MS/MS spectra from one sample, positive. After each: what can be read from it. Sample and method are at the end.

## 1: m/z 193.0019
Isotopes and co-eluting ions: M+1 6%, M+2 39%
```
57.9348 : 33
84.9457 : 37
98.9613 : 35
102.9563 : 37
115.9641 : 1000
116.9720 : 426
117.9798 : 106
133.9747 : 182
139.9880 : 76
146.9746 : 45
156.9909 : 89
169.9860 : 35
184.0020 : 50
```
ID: Likely inorganic or metal-containing ion. Retention 4.4 min. CE 35.

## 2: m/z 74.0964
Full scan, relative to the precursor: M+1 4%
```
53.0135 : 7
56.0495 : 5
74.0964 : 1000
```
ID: Ion formula probably C4H12N+. A better scan would help confirm this. Retention 4.4 min. CE 35.

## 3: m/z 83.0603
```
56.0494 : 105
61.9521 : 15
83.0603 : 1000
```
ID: C4H7N2+; most likely C4H6N2 as [M+H]+. No structure assigned. A better scan would help confirm this. Retention 4.4 min. CE 35.
Peak formulas, by exact mass: 56.0494 = C3H6N+ (HCN lost) | 83.0603 = C4H7N2+ precursor
Candidates for C4H6N2 [M+H]+, with the chance of each: Fomepizole, Cc1cn[nH]c1: 29% | 1-Methylimidazole, Cn1ccnc1: 10% | 2-Methylimidazole, Cc1ncc[nH]1: 5% | other: 56%

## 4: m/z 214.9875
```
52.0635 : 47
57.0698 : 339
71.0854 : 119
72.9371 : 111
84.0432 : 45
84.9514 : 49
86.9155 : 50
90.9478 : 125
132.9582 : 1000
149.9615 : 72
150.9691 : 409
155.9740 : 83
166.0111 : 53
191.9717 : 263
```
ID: Likely inorganic or metal-containing ion. The spectrum may be mixed. Retention 4.5 min. CE 35.

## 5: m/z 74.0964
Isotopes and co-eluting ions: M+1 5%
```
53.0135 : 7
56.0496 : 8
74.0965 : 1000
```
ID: Ion formula probably C4H12N+. A better scan would help confirm this. Retention 4.5 min. CE 35.

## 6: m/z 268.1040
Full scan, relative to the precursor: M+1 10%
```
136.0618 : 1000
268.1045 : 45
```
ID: Composition C10H14N5O4+; not identified further. A better scan would help confirm this. Retention 4.5 min. CE 35.
Peak formulas, by exact mass: 136.0618 = C5H6N5+ | 268.1045 = C10H14N5O4+ precursor
Candidates for C10H13N5O4 [M+H]+, with the chance of each: 2-(hydroxymethyl)-5-(2-imino-1H-purin-9-yl)oxolane-3,4-diol, N=c1nc2c(c[nH]1)ncn2C1OC(CO)C(O)C1O: 11% | Adenosine, Nc1ncnc2c1ncn2C1OC(CO)C(O)C1O: 7% | 2-(6-aminopurin-9-yl)-5-methoxyoxolane-3,4-diol, COC1OC(n2cnc3c(N)ncnc32)C(O)C1O: 6% | other: 76%

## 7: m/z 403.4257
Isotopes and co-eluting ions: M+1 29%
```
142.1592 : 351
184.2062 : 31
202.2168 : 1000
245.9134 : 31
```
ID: Ion formula probably C24H55N2O2+. Retention 4.5 min. CE 35.
Peak formulas, by exact mass: 142.1592 = C9H20N+ | 202.2168 = C12H28NO+

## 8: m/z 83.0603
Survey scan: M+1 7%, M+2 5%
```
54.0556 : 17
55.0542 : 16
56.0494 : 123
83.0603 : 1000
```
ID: C4H7N2+; most likely C4H6N2 as [M+H]+. No structure assigned. Retention 4.5 min. CE 35.
Peak formulas, by exact mass: 56.0494 = C3H6N+ (HCN lost) | 83.0603 = C4H7N2+ precursor
Candidates for C4H6N2 [M+H]+, with the chance of each: Fomepizole, Cc1cn[nH]c1: 17% | 1-Methylimidazole, Cn1ccnc1: 16% | 4-methylimidazole, Cc1cnc[nH]1: 8% | other: 59%

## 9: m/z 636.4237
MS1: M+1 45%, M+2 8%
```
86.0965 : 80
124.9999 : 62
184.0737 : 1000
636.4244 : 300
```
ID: C32H63NO9P+; most likely C32H62NO9P as [M+H]+. No structure assigned. Retention 4.6 min. CE 35.
Peak formulas, by exact mass: 86.0965 = C5H12N+ | 124.9999 = C2H6O4P+ | 184.0737 = C5H15NO4P+ | 636.4244 = C32H63NO9P+ precursor

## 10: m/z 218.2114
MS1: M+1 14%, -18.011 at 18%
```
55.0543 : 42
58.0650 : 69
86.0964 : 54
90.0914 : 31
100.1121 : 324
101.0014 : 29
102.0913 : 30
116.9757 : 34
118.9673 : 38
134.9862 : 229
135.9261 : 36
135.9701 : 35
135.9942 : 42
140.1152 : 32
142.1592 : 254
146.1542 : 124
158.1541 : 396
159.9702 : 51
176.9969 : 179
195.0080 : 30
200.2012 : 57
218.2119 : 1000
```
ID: C12H28NO2+; most likely C12H27NO2 as [M+H]+. No structure assigned. Retention 4.7 min. CE 35.
Peak formulas, by exact mass: 55.0543 = C4H7+ | 58.0650 = C3H8N+ | 86.0964 = C5H12N+ | 90.0914 = C4H12NO+ | 100.1121 = C6H14N+ | 102.0913 = C5H12NO+ | 142.1592 = C9H20N+ (C3H8O2 lost) | 146.1542 = C8H20NO+ (C4H8O lost) | 158.1541 = C9H20NO+ (C3H8O lost) | 200.2012 = C12H26NO+ (H2O lost) | 218.2119 = C12H28NO2+ precursor
Candidates for C12H27NO2 [M+H]+, with the chance of each: 4-[butyl(3-hydroxybutyl)amino]butan-2-ol, CCCCN(CCC(C)O)CCC(C)O: 33% | other: 67%

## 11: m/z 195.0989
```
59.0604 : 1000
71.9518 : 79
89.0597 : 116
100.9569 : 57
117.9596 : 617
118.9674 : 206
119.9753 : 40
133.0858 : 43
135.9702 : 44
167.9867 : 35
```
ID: Small ions: 89.0597 C4H9O2+, 59.0604 C2H7N2+. No confident formula. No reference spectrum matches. The spectrum may be mixed. Retention 4.7 min. CE 35.

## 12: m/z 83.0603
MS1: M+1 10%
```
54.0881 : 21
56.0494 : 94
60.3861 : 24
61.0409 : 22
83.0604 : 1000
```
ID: C4H7N2+; most likely C4H6N2 as [M+H]+. No structure assigned. A better scan would help confirm this. Retention 4.8 min. CE 35.
Peak formulas, by exact mass: 56.0494 = C3H6N+ (HCN lost) | 83.0604 = C4H7N2+ precursor
Candidates for C4H6N2 [M+H]+, with the chance of each: Fomepizole, Cc1cn[nH]c1: 29% | 1-Methylimidazole, Cn1ccnc1: 7% | 4-methylimidazole, Cc1cnc[nH]1: 6% | other: 58%

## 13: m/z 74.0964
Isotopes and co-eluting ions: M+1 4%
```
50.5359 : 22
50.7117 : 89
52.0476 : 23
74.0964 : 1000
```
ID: Ion formula probably C4H12N+. A better scan would help confirm this. Retention 4.8 min. CE 35.

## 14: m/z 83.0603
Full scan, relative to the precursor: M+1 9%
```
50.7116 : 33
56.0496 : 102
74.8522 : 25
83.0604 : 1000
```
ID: C4H7N2+; most likely C4H6N2 as [M+H]+. No structure assigned. Likely class: Azoles. A better scan would help confirm this. Retention 4.9 min. CE 35.
Peak formulas, by exact mass: 56.0496 = C3H6N+ (HCN lost) | 83.0604 = C4H7N2+ precursor
Candidates for C4H6N2 [M+H]+, with the chance of each: Fomepizole, Cc1cn[nH]c1: 47% | 4-methylimidazole, Cc1cnc[nH]1: 5% | N-methylpyrazole, Cn1cccn1: 3% | other: 45%

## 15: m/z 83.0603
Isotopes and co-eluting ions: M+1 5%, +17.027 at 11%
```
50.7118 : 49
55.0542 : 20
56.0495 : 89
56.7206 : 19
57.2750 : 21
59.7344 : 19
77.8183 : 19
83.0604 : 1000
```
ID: C4H7N2+; most likely C4H6N2 as [M+H]+. No structure assigned. Retention 4.9 min. CE 35.

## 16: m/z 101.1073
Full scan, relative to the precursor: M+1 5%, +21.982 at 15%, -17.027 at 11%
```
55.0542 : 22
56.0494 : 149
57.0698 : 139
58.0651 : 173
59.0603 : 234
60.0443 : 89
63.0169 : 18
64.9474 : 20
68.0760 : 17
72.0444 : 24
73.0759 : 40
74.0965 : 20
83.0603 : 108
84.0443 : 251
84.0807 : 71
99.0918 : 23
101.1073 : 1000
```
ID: C5H13N2+; most likely C5H12N2 as [M+H]+. No structure assigned. Retention 4.9 min. CE 35.
Peak formulas, by exact mass: 55.0542 = C4H7+ (CH6N2 lost) | 56.0494 = C3H6N+ (C2H7N lost) | 57.0698 = C4H9+ (CH4N2 lost) | 58.0651 = C3H8N+ (C2H5N lost) | 59.0603 = C2H7N2+ (C3H6 lost) | 73.0759 = C3H9N2+ (C2H4 lost) | 74.0965 = C4H12N+ (HCN lost) | 84.0807 = C5H10N+ (NH3 lost) | 101.1073 = C5H13N2+ precursor
Candidates for C5H12N2 [M+H]+, with the chance of each: N-Methylpiperazine, CN1CCNCC1: 11% | 1,4-Diazacycloheptane, C1CNCCNC1: 8% | 2-methylpiperazine, CC1CNCCN1: 4% | other: 77%

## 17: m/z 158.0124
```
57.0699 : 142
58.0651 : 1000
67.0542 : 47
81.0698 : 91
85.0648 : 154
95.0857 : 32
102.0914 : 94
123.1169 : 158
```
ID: No confident formula. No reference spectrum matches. The spectrum may be mixed. Retention 5.0 min. CE 35.

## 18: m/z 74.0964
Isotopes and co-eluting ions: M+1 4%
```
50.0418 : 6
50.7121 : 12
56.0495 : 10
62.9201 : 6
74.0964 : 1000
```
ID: Composition C4H12N+; not identified further. May be an in-source fragment. Retention 5.0 min. CE 35.

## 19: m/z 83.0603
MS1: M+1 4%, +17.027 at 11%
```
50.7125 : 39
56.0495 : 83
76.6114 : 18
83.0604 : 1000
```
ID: C4H7N2+; most likely C4H6N2 as [M+H]+. No structure assigned. Likely class: Azoles. A better scan would help confirm this. Retention 5.0 min. CE 35.
Peak formulas, by exact mass: 56.0495 = C3H6N+ (HCN lost) | 83.0604 = C4H7N2+ precursor
Candidates for C4H6N2 [M+H]+, with the chance of each: Fomepizole, Cc1cn[nH]c1: 47% | 4-methylimidazole, Cc1cnc[nH]1: 5% | N-methylpyrazole, Cn1cccn1: 3% | other: 45%

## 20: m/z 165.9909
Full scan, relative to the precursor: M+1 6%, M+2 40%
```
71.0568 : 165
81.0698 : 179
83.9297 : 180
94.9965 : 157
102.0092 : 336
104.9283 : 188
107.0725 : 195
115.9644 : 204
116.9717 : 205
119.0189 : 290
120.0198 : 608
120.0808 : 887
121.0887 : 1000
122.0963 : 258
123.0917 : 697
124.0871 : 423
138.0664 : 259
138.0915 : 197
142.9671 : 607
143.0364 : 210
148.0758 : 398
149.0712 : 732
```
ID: No confident formula. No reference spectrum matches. Retention 5.0 min. CE 35.

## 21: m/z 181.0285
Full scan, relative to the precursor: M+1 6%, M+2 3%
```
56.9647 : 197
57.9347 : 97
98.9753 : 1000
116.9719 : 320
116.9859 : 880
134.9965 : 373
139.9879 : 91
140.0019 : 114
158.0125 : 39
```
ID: Likely inorganic or metal-containing ion. Retention 5.0 min. CE 35.

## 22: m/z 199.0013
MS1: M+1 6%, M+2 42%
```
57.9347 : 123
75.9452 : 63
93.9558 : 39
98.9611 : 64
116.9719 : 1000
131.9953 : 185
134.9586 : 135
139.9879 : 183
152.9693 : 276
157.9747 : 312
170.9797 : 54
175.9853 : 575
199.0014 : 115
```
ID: Likely inorganic or metal-containing ion. Retention 5.0 min. CE 35.

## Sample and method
Source: Homo sapiens
MS platform: Thermo Orbitrap Fusion Lumos Tribrid
Run details: material: pre-infusion CD19 CAR-T cells; clinical group: leukemia; method: HILIC positive mode; sample source: CAR-T cells; outcome: Short term responders
Data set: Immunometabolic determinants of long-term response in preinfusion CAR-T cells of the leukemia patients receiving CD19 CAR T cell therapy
